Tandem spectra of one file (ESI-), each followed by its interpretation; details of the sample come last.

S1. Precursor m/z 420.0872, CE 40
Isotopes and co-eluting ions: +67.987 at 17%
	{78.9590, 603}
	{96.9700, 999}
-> Reads as inorganic or metal-containing ion. (p = 0.80). Retention 4.0 min.

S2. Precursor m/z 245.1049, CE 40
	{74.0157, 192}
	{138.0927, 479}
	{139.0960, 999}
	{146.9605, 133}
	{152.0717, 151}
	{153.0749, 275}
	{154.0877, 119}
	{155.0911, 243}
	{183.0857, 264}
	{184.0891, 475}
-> Unassigned. Retention 4.1 min.

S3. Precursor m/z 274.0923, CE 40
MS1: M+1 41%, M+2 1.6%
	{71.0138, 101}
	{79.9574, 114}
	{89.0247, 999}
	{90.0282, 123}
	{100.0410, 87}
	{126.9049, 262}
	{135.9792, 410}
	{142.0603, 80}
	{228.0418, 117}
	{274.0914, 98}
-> Neutral losses: C8H13NO5 to 71.0138. Retention 4.1 min.

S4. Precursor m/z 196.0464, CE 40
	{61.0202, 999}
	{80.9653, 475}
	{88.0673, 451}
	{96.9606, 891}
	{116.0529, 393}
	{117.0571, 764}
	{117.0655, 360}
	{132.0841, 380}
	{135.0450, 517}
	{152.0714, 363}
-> Unknown. The spectrum may be mixed. Retention 4.1 min.

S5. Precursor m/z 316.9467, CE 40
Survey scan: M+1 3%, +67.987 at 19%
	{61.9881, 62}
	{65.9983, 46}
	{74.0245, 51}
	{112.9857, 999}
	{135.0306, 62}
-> No confident match or formula. Retention 4.0 min.

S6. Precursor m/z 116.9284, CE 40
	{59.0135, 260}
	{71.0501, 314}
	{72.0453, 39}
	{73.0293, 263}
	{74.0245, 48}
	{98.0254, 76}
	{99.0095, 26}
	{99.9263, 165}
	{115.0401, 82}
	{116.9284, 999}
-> Unassigned. The spectrum may be mixed. Retention 4.0 min.

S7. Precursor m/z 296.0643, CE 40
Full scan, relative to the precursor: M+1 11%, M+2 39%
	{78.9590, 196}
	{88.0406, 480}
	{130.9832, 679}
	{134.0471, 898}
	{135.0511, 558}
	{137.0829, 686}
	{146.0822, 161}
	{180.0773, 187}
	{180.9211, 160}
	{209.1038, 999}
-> Unassigned. Retention 4.0 min.

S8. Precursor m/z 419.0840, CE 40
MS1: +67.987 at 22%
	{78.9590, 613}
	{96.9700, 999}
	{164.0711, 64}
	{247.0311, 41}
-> Reads as inorganic or metal-containing ion. (p = 0.80). Retention 4.1 min.

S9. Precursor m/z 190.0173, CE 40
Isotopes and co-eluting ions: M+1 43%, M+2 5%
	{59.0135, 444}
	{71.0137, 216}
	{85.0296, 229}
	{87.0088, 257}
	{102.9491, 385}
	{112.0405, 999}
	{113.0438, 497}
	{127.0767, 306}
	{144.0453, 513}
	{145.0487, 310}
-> Not annotated. Retention 4.1 min.

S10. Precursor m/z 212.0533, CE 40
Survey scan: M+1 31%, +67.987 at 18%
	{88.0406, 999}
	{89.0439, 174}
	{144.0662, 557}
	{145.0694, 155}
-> No annotation. Retention 4.0 min.

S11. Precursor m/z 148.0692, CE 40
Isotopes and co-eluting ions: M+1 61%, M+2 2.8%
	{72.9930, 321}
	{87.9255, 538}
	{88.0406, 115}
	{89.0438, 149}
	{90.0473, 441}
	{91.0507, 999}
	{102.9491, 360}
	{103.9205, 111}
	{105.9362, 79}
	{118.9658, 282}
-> Composition C6H11O4-; not identified further. What was isolated is the M+1 isotope of that ion. Retention 4.0 min.

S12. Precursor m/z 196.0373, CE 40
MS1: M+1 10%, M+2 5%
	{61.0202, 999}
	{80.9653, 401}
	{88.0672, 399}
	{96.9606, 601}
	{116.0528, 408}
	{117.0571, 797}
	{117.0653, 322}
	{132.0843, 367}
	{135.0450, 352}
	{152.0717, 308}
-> Not annotated. Retention 4.1 min.

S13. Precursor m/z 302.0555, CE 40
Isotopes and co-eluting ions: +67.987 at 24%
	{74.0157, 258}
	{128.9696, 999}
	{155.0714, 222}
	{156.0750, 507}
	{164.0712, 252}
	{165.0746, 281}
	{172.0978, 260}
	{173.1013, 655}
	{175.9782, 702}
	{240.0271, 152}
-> Unknown. Retention 4.1 min.

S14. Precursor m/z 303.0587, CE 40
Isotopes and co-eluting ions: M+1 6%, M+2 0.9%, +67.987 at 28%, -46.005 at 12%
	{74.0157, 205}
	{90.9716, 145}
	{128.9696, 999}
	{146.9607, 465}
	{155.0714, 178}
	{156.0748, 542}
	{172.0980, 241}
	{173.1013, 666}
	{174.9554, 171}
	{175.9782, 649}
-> Unknown. Retention 4.1 min.

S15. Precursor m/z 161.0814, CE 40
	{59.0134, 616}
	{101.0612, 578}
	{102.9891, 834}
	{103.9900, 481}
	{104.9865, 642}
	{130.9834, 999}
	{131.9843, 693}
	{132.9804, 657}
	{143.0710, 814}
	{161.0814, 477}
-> Composition C7H13O4-; not identified further. Some main peaks are unassigned, so the spectrum may be mixed. The spectrum may be mixed. Retention 4.0 min.

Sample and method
Organism or sample type: Caenorhabditis elegans
Method: negative mode
Treatment: heat shock
Fraction: 4.5-5 min
Sample: fractionation: fraction 4.5-5 min
Title: Heatshock response of C. elegans using IROA (II)
Accession: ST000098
